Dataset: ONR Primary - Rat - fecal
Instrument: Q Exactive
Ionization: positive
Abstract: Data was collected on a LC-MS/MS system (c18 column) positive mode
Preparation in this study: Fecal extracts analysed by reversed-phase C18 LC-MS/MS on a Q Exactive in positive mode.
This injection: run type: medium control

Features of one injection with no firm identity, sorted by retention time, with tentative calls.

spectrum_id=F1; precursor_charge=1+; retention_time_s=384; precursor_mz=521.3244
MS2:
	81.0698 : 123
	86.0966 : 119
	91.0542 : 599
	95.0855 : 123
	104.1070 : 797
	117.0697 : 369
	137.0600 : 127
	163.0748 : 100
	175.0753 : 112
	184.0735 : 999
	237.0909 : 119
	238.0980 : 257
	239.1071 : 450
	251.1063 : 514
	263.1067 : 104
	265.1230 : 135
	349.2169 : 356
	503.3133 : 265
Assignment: By mass alone: 137.0600 C8H9O2+, 117.0697 C9H9+, 104.1070 C5H14NO+, 95.0855 C7H11+, 91.0542 C7H7+, 86.0966 C5H12N+, 81.0698 C6H9+. Possible markers: 104.1070 (choline), 91.0542 (benzyl or tropylium).

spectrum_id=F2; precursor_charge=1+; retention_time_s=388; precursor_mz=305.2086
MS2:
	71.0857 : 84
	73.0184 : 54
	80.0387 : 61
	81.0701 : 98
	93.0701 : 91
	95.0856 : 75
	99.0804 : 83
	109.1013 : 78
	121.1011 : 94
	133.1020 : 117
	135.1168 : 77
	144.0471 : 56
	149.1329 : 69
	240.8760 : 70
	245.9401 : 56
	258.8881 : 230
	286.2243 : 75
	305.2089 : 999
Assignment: By mass alone: 149.1329 C11H17+, 135.1168 C10H15+, 121.1011 C9H13+, 109.1013 C8H13+, 99.0804 C6H11O+, 95.0856 C7H11+, 93.0701 C7H9+, 81.0701 C6H9+, 71.0857 C5H11+.

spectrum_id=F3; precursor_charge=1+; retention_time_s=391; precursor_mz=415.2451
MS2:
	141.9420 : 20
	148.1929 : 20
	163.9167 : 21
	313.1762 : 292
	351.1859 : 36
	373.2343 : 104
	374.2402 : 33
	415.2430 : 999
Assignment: C23H36NaO5+; most likely C23H36O5 as [M+Na]+. No structure assigned.
Possible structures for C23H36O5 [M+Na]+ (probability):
- CCC(C)C(=O)OC1CCCC2C=CC(C)C(CCC3CC(O)CC(=O)O3)C21, p=0.42
- CCC(C)C(=O)OC1CC(C)CC2C=CCC(CCC3CC(O)CC(=O)O3)C21, p=0.10
- CCC(C)C(=O)OC1CCC=C2C=CC(C)C(CCCCC(O)CC(=O)O)C21, p=0.03
- other, p=0.45
Peak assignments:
- 313.1762 = C18H26NaO3+
- 373.2343 = C21H34NaO4+
- 415.2430 = C23H36NaO5+ precursor

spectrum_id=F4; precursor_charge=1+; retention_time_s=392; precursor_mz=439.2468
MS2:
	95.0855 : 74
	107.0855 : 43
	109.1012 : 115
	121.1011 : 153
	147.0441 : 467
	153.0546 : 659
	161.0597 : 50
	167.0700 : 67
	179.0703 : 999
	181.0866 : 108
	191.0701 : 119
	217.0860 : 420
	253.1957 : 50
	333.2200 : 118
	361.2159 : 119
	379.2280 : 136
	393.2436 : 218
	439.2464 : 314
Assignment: By mass alone: 153.0546 C8H9O3+, 121.1011 C9H13+, 109.1012 C8H13+, 95.0855 C7H11+.

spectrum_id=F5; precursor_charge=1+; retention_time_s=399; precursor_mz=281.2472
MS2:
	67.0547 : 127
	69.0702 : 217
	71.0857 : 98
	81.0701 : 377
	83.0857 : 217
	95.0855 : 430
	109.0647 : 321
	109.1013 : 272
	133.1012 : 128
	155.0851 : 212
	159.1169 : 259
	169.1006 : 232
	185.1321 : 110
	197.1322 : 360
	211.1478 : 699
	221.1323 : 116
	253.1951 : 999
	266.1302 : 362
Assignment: The ion is C18H33O2+. Much of the strong signal is not assigned to this ion.

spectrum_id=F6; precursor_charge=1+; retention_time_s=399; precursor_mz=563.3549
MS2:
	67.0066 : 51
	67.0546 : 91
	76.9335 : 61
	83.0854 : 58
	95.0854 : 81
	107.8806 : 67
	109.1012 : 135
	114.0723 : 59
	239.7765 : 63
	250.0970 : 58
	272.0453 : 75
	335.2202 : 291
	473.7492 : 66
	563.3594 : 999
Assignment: By mass alone: 109.1012 C8H13+, 95.0854 C7H11+, 83.0854 C6H11+, 67.0546 C5H7+.

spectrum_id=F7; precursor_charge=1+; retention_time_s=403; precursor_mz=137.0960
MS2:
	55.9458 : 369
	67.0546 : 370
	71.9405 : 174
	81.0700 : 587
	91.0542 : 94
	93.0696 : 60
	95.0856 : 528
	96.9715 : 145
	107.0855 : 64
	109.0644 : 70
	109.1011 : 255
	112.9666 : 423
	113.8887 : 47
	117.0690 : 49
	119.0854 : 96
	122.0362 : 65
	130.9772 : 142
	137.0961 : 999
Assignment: The ion is C9H13O+. A better scan would help confirm this.
Peak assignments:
- 67.0546 = C5H7+
- 81.0700 = C6H9+
- 91.0542 = C7H7+
- 93.0696 = C7H9+
- 95.0856 = C7H11+
- 107.0855 = C8H11+
- 109.0644 = C7H9O+
- 109.1011 = C8H13+
- 119.0854 = C9H11+
- 137.0961 = C9H13O+ precursor

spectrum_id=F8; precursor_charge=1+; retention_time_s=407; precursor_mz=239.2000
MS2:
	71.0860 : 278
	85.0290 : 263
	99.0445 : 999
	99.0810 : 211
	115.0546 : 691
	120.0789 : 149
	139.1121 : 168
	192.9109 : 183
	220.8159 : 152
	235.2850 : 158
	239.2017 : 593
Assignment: Candidate ion formulas, none certain: C15H27O2+ (score 0.70, explains 52%). Under C15H27O2+: peaks explained: 139.1121 C9H15O+, 99.0810 C6H11O+, 99.0445 C5H7O2+, 85.0290 C4H5O2+, 71.0860 C5H11+.

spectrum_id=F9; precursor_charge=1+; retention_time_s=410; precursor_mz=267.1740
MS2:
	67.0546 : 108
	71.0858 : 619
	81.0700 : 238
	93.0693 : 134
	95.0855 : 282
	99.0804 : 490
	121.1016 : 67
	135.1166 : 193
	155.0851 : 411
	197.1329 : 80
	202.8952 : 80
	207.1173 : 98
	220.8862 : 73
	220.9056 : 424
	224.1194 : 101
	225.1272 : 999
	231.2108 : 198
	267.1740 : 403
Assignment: The ion is C19H23O+. A better scan would help confirm this.
Peak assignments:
- 67.0546 = C5H7+
- 71.0858 = C5H11+
- 81.0700 = C6H9+
- 93.0693 = C7H9+
- 95.0855 = C7H11+
- 99.0804 = C6H11O+
- 121.1016 = C9H13+
- 135.1166 = C10H15+
- 155.0851 = C12H11+
- 197.1329 = C15H17+
- 207.1173 = C16H15+
- 224.1194 = C16H16O+•
- 225.1272 = C16H17O+
- 267.1740 = C19H23O+ precursor

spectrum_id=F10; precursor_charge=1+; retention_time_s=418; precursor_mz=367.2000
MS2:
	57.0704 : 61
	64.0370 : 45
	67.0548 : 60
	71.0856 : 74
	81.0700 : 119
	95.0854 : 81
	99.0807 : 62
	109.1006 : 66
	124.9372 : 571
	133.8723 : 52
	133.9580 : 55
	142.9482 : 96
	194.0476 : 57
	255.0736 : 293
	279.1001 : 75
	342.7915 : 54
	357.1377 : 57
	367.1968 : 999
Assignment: By mass alone: 109.1006 C8H13+, 99.0807 C6H11O+, 95.0854 C7H11+, 81.0700 C6H9+, 71.0856 C5H11+.

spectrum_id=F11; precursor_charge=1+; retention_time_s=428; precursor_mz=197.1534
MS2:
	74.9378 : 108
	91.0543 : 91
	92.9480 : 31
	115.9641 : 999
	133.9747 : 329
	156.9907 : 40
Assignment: Reads as inorganic or metal-containing ion. A better scan would help confirm this.

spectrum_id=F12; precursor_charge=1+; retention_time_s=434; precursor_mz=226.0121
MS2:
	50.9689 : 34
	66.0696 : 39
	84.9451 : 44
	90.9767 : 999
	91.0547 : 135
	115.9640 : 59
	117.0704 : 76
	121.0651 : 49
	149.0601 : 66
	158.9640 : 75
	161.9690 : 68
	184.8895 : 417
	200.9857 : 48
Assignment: Reads as inorganic or metal-containing ion.

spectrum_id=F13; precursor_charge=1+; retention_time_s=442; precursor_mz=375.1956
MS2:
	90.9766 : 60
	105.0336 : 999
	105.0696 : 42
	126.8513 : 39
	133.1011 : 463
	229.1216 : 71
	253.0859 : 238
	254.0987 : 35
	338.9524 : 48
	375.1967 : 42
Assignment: Candidate ion formulas, none certain: C25H27O3+ (score 0.52, explains 76%). Under C25H27O3+: fragment formulas: 253.0859 C16H13O3+, 229.1216 C15H17O2+, 133.1011 C10H13+, 105.0696 C8H9+, 105.0336 C7H5O+.

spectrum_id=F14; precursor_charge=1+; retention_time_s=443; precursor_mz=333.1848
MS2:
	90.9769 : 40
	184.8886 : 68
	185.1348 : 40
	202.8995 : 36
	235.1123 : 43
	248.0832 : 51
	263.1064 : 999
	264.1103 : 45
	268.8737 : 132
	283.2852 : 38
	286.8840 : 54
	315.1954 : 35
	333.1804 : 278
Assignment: [M+H]+ of C23H24O2; best candidate, uncertain: CC1(C)CCC(C)(C)c2cc(C#Cc3ccc(C(=O)O)cc3)ccc21.
Possible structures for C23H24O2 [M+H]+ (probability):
- CC1(C)CCC(C)(C)c2cc(C#Cc3ccc(C(=O)O)cc3)ccc21, p=0.66
- other, p=0.34
Peak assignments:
- 235.1123 = C17H15O+
- 263.1064 = C18H15O2+

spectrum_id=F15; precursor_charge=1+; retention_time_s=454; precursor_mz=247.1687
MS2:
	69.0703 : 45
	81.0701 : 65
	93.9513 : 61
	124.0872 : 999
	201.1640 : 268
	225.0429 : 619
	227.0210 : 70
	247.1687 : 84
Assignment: Tentative composition C16H23O2+. A better scan would help confirm this.

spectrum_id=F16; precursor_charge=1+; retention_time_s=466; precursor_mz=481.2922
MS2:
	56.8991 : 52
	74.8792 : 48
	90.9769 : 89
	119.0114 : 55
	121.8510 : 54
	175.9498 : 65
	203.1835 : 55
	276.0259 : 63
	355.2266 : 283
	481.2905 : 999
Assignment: The ion is C28H42NaO5+. A better scan would help confirm this.

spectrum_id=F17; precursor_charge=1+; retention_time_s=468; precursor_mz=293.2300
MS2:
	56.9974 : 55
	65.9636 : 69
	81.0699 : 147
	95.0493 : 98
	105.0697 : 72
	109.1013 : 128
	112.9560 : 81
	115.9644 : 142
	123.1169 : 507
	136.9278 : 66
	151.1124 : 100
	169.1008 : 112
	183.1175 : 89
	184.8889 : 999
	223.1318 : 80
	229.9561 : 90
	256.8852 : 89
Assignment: By mass alone: 123.1169 C9H15+, 109.1013 C8H13+, 105.0697 C8H9+, 81.0699 C6H9+, 56.9974 C2HO2+.

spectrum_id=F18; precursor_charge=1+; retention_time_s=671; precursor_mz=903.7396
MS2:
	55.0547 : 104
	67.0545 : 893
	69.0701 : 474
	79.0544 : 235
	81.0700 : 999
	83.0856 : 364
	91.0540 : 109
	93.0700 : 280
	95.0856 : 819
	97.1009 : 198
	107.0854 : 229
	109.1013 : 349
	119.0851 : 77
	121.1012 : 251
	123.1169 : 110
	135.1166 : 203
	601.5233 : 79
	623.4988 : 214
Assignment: C57H100NaO6+; most likely C57H100O6 as [M+Na]+. No structure assigned. Likely class: Glycerolipids.
Peak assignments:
- 55.0547 = C4H7+
- 67.0545 = C5H7+
- 69.0701 = C5H9+
- 79.0544 = C6H7+
- 81.0700 = C6H9+
- 83.0856 = C6H11+
- 91.0540 = C7H7+
- 93.0700 = C7H9+
- 95.0856 = C7H11+
- 97.1009 = C7H13+
- 107.0854 = C8H11+
- 109.1013 = C8H13+
- 119.0851 = C9H11+
- 121.1012 = C9H13+
- 123.1169 = C9H15+
- 135.1166 = C10H15+
- 623.4988 = C39H68NaO4+

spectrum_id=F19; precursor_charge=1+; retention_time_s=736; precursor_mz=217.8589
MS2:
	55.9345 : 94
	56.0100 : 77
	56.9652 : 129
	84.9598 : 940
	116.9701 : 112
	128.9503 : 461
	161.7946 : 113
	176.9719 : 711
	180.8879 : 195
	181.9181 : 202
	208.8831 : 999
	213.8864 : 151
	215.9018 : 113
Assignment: Reads as inorganic or metal-containing ion.
